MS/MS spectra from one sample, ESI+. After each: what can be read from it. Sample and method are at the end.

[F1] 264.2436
TOP [over 50%]: 112.1122 [C7H14N+]
HIGH [15 to 50%]: 264.2439 [C16H30N3+ precursor]
MID [4 to 15%]: 100.0758 221.2016 [C14H25N2+ (C2H5N lost)]
Annotation?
Best ion formula, uncertain: C16H30N3+. Elutes at 6.3 min.

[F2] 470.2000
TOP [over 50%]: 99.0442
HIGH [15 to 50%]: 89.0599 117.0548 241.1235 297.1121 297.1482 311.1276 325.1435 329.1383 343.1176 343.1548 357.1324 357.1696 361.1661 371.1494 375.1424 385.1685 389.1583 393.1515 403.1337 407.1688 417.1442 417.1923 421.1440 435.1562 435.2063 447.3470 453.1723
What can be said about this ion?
Fragments with one fitting formula: 117.0548 C5H9O3+, 99.0442 C5H7O2+, 89.0599 C4H9O2+. Often a marker: 89.0599 (polyethylene glycol unit); isomers are possible. Elutes at 6.2 min.

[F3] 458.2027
TOP [over 50%]: 285.1123 317.1384 [C18H21O5+] 345.1331 [C19H21O6+] 363.1440 [C19H23O7+ (C2H9NO3 lost)] 377.1607 [C20H25O7+ (CH7NO3 lost)] 391.1356 405.1478 409.1471 423.1603
HIGH [15 to 50%]: 89.0599 [C4H9O2+] 109.0651 [C7H9O+] 257.1172 271.0978 299.1277 [C18H19O4+] 303.1225 313.1067 [C18H17O5+] 313.1434 [C19H21O4+] 327.1227 [C19H19O5+] 331.1171 [C18H19O6+] 331.1545 [C19H23O5+] 335.1498 [C18H23O6+] 349.1282 [C18H21O7+] 359.1491 [C20H23O6+ (CH9NO4 lost)] 373.1257 381.1531 395.1705 [C20H27O8+ (CH5NO2 lost)] 405.1928 447.3470
Best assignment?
Ion C21H32NO10+, likely [M+NH4]+ of C21H28O10; structure open. Elutes at 6.3 min.

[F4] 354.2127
TOP [over 50%]: 115.0755 [C6H11O2+] 117.0547 [C5H9O3+] 141.0911 [C8H13O2+]
HIGH [15 to 50%]: 337.1644
MID [4 to 15%]: 99.0442 [C5H7O2+] 101.0598 [C5H9O2+] 113.0598 [C6H9O2+] 127.0755 [C7H11O2+] 161.0814 [C7H13O4+] 259.1331 273.1488 291.1588 301.1429 319.1538 322.1289 322.1733
LOW [up to 4%]: 97.0649 231.1391 245.1546 337.1271
Identity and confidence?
Ion C15H32NO8+, likely [M+NH4]+ of C15H28O8; structure open. Elutes at 6.3 min.

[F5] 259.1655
TOP [over 50%]: 88.0395 [C3H6NO2+] 114.0551 [C5H8NO2+] 157.0611 [C6H9N2O3+] 259.1655 [C12H23N2O4+ precursor]
HIGH [15 to 50%]: 102.0551 [C4H8NO2+]
MID [4 to 15%]: 97.0398 [C4H5N2O+] 111.0554 [C5H7N2O+] 128.0708 [C6H10NO2+] 164.0790 171.0767 [C7H11N2O3+ (C5H12O lost)] 224.1003 227.1396 [C11H19N2O3+ (CH4O lost)]
LOW [up to 4%]: 82.0289 [C4H4NO+] 107.0857 [C8H11+] 124.1122 [C8H14N+] 129.0660 [C5H9N2O2+] 168.0738 184.1336 [C10H18NO2+ (C2H5NO2 lost)] 241.0857 242.1106
Which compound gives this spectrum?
Ion C12H23N2O4+, likely [M+H]+ of C12H22N2O4; structure open. Elutes at 6.2 min.

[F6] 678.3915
TOP [over 50%]: 87.0442 [C4H7O2+] 117.0547 [C5H9O3+]
HIGH [15 to 50%]: 99.0441 [C5H7O2+] 131.0704 [C6H11O3+]
MID [4 to 15%]: 89.0598 [C4H9O2+] 161.0810 [C7H13O4+] 175.0967 [C8H15O4+] 678.3923 [C29H60NO16+ precursor]
LOW [up to 4%]: 133.0860
Best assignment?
Tentatively COC(=O)CCOCCOCCOCCOCCOCCOCCOCCOCCOCCOCCOCCOCC(=O)OC or a related isomer (C29H56O16, [M+NH4]+). Likely class: Carboxylic acids and derivatives. Elutes at 6.3 min.
Structure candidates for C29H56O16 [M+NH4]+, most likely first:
  0.37 COC(=O)CCOCCOCCOCCOCCOCCOCCOCCOCCOCCOCCOCCOCC(=O)OC
  0.25 COC(=O)CCOCCOCCOCCOCCOCCOCCOCCOCCOCCOCCOCCOCCC(=O)O
  0.07 CC(=O)OCCOCCOCCOCCOCCOCCOCCOCCOCCOCCOCCOCCOCCC(=O)O
  0.04 COC(=O)COCCOCCOCCOCCOCCOCCOCCOCCOCCOCCOCCOCCOC(C)=O
  0.27 something else

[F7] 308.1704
TOP [over 50%]: 87.0443 [C4H7O2+] 101.0599 [C5H9O2+] 119.0705 [C5H11O3+]
HIGH [15 to 50%]: 155.0705 [C8H11O3+] 173.0812 [C8H13O4+] 187.0967 [C9H15O4+] 205.1073 [C9H17O5+]
MID [4 to 15%]: 105.0547 [C4H9O3+] 137.0964 [C9H13O+] 191.0916 [C8H15O5+] 211.1327 [C12H19O3+ (CH7NO4 lost)]
LOW [up to 4%]: 259.1178
Annotation?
Tentatively COC(=O)CC(C)OC(=O)CC(C)OC(=O)CC(C)O (C13H22O7, [M+NH4]+). Likely class: Carboxylic acids and derivatives. Elutes at 6.2 min.
Structure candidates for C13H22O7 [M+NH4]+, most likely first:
  0.51 COC(=O)CC(C)OC(=O)CC(C)OC(=O)CC(C)O
  0.49 something else

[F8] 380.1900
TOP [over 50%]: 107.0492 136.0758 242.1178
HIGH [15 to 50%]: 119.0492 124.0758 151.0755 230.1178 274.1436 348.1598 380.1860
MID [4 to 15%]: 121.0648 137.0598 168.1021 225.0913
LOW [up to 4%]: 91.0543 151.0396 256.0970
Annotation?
Candidate ion formulas, none certain: C20H30NO4S+ (83% of fragment height). Fragments with one fitting formula: 151.0755 C9H11O2+, 137.0598 C8H9O2+, 136.0758 C8H10NO+, 124.0758 C7H10NO+, 121.0648 C8H9O+, 107.0492 C7H7O+. Often a marker: 136.0758 (tyrosine immonium); isomers are possible. Elutes at 6.2 min.

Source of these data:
Source given for the study: environmental samples
Mass spectrometer: Q Exactive
Study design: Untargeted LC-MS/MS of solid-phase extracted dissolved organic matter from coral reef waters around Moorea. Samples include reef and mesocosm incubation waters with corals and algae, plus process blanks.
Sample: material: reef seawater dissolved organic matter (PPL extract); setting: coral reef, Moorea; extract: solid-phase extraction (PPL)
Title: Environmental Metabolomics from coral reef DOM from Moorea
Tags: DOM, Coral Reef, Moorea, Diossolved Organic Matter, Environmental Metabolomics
